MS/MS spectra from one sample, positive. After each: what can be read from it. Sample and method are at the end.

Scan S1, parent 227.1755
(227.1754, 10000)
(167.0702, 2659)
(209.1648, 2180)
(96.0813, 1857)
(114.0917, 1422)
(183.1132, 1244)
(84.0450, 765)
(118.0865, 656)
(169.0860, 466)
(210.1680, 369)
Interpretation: The ion is C12H23N2O2+. This scan alone may not settle the call. It comes off at 0.9 min.
Peak formulas, by exact mass: m/z 227.1754 precursor | m/z 209.1648 C12H21N2O+ (loss of H2O) | m/z 183.1132 C9H15N2O2+ (loss of C3H8) | m/z 118.0865 C5H12NO2+ | m/z 114.0917 C6H12NO+ | m/z 96.0813 C6H10N+ | m/z 84.0450 C4H6NO+

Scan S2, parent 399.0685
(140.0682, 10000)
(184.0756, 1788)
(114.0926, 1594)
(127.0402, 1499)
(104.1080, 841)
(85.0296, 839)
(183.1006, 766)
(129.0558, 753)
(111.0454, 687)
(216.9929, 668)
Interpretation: The ion is C15H20KO10+. This ion alone may not settle the call. Much of the strong signal is not assigned to this ion. It comes off at 1.1 min.

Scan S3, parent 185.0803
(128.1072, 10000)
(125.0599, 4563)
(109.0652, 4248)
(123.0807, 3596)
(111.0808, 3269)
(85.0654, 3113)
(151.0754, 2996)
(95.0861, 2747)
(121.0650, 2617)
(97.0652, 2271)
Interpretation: Ion C9H13O4+, likely [M+H]+ of C9H12O4; structure open. It comes off at 1.2 min.
Peak formulas, by exact mass: m/z 125.0599 C7H9O2+ (loss of C2H4O2) | m/z 121.0650 C8H9O+ (loss of CH2O2 + H2O) | m/z 111.0808 C7H11O+ (loss of C2H2O3) | m/z 109.0652 C7H9O+ (loss of C2H4O3) | m/z 97.0652 C6H9O+ (loss of C3H4O3) | m/z 95.0861 C7H11+ (loss of C2H2O4) | m/z 85.0654 C5H9O+

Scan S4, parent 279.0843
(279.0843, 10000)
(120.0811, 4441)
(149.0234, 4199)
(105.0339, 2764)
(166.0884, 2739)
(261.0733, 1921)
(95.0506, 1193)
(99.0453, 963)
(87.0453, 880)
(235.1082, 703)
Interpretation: Losses from the precursor: H2O to 261.0733. By mass alone: 120.0811 C8H10N+. It comes off at 1.2 min.

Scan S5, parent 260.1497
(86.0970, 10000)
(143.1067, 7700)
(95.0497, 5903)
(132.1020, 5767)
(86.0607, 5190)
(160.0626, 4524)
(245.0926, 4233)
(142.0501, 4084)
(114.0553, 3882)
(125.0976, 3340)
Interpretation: Ion C12H22NO5+, likely [M+H]+ of C12H21NO5; structure open. It comes off at 1.3 min.

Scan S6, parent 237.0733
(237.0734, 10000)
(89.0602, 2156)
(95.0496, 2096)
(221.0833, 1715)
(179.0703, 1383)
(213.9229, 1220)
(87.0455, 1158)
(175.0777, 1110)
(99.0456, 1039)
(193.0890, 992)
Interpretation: The ion is C10H14NaO5+. This ion alone may not settle the call. It comes off at 1.3 min.

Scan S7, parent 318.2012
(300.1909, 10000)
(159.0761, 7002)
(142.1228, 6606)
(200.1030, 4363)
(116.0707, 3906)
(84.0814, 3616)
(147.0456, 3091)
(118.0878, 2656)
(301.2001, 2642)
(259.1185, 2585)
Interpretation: Losses from the precursor: H2O to 300.1909. Candidate ion formulas, none certain: C14H28N3O5+ 0.57. Top candidate: [M+H]+ of C14H27N3O5. Assuming C14H28N3O5+: main product ions: 300.1909 C14H26N3O4+, 200.1030 C8H14N3O3+, 159.0761 C6H11N2O3+, 142.1228 C8H16NO+, 116.0707 C5H10NO2+, 84.0814 C5H10N+. It comes off at 1.3 min.

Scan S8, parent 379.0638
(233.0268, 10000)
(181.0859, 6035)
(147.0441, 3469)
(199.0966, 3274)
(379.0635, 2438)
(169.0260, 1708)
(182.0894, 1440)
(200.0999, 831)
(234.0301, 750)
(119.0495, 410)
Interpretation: Best ion formula, uncertain: C15H16NaO10+. It comes off at 1.4 min.
Peak formulas, by exact mass: m/z 379.0635 precursor | m/z 233.0268 C6H10NaO8+ | m/z 181.0859 C10H13O3+ | m/z 169.0260 C9H6NaO2+ | m/z 147.0441 C9H7O2+ | m/z 119.0495 C8H7O+
Ranked candidates for C15H16O10 [M+Na]+: Coumaroyl + C6H9O8, O=C(C=Cc1ccc(O)cc1)OC(C(=O)O)C(O)C(O)C(O)C(=O)O, p=0.26 | none of these, p=0.74

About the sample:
Organism: Homo sapiens
MS platform: Q Exactive
Preparation in this study: Swabs extracted in solvent and analysed by LC-MS/MS on a Q Exactive.
Material: skin swab
Area: right
Data set: MS Group 3 through 3
Repository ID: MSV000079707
